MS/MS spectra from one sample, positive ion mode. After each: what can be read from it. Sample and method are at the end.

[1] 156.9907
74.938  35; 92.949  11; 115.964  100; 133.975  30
Likely inorganic or metal-containing ion. Estimated probability 0.80. Observed at 396 s.

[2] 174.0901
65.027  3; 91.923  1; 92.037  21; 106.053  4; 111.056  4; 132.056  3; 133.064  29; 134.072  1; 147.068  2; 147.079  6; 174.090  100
Mass differences fit HCN to 147.079. Low-mass fragments fit 132.056 C7H6N3+. No formula scored well. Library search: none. Observed at 521 s.

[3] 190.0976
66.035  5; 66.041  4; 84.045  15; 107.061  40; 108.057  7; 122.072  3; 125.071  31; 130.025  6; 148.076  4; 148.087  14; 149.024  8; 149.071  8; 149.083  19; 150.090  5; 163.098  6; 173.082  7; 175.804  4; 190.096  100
Mass differences fit C2H2O to 148.087. Low-mass fragments fit 149.083 C7H9N4+, 148.087 C8H10N3+, 122.072 C6H8N3+, 107.061 C6H7N2+, 84.045 C4H6NO+, 66.035 C4H4N+. Commonly read as 84.045 (glutamate or glutamine fragment), though other structures fit. No formula scored well. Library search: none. Observed at 458 s.

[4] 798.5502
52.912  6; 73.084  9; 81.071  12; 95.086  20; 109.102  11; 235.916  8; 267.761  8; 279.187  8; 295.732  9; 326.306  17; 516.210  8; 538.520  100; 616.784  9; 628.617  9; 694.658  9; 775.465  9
Low-mass fragments fit 109.102 C8H13+, 95.086 C7H11+, 81.071 C6H9+. No formula scored well. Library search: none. Observed at 411 s.

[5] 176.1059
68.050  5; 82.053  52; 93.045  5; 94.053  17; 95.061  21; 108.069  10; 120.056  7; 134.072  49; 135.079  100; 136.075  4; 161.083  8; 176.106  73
Low-mass fragments fit 161.083 C8H9N4+, 134.072 C7H8N3+, 120.056 C6H6N3+. No formula scored well. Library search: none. Observed at 552 s.

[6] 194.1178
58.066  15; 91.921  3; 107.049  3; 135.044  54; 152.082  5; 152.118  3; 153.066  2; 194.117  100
Tentatively (4-carboxyphenyl)methyl-trimethylazanium, C[N+](C)(C)Cc1ccc(C(=O)O)cc1 (C11H16NO2, [M]+). Estimated probability 0.57. Observed at 410 s.
Fragment ions: m/z 58.066 C3H8N+; m/z 107.049 C7H7O+ loss of C4H9NO; m/z 135.044 C8H7O2+ loss of C3H9N; m/z 194.117 C11H16NO2+ (precursor)
Candidates for C11H16NO2 [M]+, with the chance of each: (4-carboxyphenyl)methyl-trimethylazanium, C[N+](C)(C)Cc1ccc(C(=O)O)cc1, p=0.57; (3-carboxyphenyl)methyl-trimethylazanium, C[N+](C)(C)Cc1cccc(C(=O)O)c1, p=0.06; something else, p=0.37

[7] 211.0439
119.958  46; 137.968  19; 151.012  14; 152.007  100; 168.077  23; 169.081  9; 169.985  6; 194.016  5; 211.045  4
Ranked ion formulas (unconfirmed): C6H16BrN2O+ (58% of fragment height). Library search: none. Observed at 421 s.

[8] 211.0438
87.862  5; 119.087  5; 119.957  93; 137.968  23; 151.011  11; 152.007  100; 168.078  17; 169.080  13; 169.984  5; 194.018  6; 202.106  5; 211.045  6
Ranked ion formulas (unconfirmed): C6H16BrN2O+ (55% of fragment height). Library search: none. Observed at 406 s.

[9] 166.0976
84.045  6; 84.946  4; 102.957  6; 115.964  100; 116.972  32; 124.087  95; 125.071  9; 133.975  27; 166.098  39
Ion formula C8H12N3O+; adduct and structure open. A better scan would help confirm this. Much of the strong signal is not assigned to this ion. Observed at 395 s.

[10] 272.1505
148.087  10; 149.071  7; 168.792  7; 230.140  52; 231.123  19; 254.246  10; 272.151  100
Mass differences fit C2H2O to 230.140. Low-mass fragments fit 148.087 C8H10N3+. No formula scored well. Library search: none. Observed at 421 s.

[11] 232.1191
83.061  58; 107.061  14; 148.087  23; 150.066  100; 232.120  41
Best ion formula, uncertain: C11H14N5O+. This spectrum alone may not be enough to confirm it. Estimated probability 0.70. Observed at 469 s.
Fragment ions: m/z 83.061 C4H7N2+; m/z 107.061 C6H7N2+; m/z 148.087 C8H10N3+ loss of C3H4N2O; m/z 150.066 C7H8N3O+ loss of C4H6N2; m/z 232.120 C11H14N5O+ (precursor)

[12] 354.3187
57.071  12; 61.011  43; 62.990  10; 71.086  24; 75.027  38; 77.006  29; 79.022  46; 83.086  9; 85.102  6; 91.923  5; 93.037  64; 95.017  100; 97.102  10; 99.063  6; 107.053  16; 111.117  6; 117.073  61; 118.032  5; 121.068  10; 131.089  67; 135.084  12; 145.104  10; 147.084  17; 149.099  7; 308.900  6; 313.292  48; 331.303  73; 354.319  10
Low-mass fragments fit 111.117 C8H15+, 97.102 C7H13+, 85.102 C6H13+, 83.086 C6H11+, 71.086 C5H11+, 57.071 C4H9+. No formula scored well. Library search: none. Observed at 429 s.

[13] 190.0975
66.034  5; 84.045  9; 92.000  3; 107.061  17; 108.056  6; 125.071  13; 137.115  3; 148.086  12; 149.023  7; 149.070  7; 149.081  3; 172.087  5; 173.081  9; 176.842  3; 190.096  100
Mass differences fit H2O to 172.087, C2H2O to 148.086. Low-mass fragments fit 172.087 C10H10N3+, 108.056 C5H6N3+, 107.061 C6H7N2+, 84.045 C4H6NO+, 66.034 C4H4N+. Commonly read as 84.045 (glutamate or glutamine fragment), though other structures fit. No formula scored well. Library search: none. Observed at 412 s.

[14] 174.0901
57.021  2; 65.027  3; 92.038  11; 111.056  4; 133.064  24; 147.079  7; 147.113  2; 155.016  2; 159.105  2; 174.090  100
Mass differences fit HCN to 147.079. No formula scored well. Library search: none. Observed at 553 s.

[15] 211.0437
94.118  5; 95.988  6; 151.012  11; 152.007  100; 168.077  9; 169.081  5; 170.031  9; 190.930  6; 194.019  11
Mass differences fit NH3 to 194.019. Ranked ion formulas (unconfirmed): C5H8N4NaO4+ (61% of fragment height). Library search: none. Observed at 498 s.

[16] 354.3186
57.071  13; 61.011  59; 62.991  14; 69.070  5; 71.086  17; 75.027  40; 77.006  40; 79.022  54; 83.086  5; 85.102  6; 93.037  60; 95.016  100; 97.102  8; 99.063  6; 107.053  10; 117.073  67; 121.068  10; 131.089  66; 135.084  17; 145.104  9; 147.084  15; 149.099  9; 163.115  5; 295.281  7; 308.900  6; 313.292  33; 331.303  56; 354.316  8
Low-mass fragments fit 97.102 C7H13+, 85.102 C6H13+, 71.086 C5H11+, 57.071 C4H9+. No formula scored well. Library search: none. Observed at 414 s.

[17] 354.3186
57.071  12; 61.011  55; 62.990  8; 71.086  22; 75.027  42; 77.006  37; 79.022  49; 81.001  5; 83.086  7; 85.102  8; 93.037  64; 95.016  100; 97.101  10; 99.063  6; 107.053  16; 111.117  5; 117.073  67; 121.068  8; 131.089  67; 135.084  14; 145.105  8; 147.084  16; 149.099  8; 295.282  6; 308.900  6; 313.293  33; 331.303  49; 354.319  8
Low-mass fragments fit 111.117 C8H15+, 97.101 C7H13+, 85.102 C6H13+, 83.086 C6H11+, 71.086 C5H11+, 57.071 C4H9+. No formula scored well. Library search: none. Observed at 398 s.

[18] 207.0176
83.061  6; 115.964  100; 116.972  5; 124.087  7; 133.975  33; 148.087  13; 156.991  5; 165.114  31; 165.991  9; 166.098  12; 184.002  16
Low-mass fragments fit 83.061 C4H7N2+. No formula scored well. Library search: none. Observed at 405 s.

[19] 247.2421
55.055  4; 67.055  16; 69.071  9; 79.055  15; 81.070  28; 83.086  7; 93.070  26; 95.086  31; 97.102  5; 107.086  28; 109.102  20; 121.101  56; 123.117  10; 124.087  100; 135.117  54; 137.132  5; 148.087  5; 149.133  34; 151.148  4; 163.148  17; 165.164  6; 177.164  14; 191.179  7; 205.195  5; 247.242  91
Ion formula C18H31+; adduct and structure open. Estimated probability 1.00. Observed at 392 s.
Fragment ions: m/z 55.055 C4H7+; m/z 67.055 C5H7+; m/z 69.071 C5H9+; m/z 79.055 C6H7+; m/z 81.070 C6H9+; m/z 83.086 C6H11+; m/z 93.070 C7H9+; m/z 95.086 C7H11+; m/z 97.102 C7H13+; m/z 107.086 C8H11+; m/z 109.102 C8H13+; m/z 121.101 C9H13+; m/z 123.117 C9H15+; m/z 135.117 C10H15+; m/z 137.132 C10H17+; m/z 149.133 C11H17+ loss of C7H14; m/z 151.148 C11H19+ loss of C7H12; m/z 163.148 C12H19+ loss of C6H12; m/z 165.164 C12H21+ loss of C6H10; m/z 177.164 C13H21+ loss of C5H10; m/z 191.179 C14H23+ loss of C4H8; m/z 205.195 C15H25+ loss of C3H6; m/z 247.242 C18H31+ (precursor)

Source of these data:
Source: Homo sapiens
Acquired on: Q Exactive
This injection: clinical group: rheumatoid arthritis; treatment: anti-inflammatory diet; time: visit T3; method: C18 reverse phase, ESI positive, Q Exactive; extract: methanol-water (1:1); material: feces
Dataset: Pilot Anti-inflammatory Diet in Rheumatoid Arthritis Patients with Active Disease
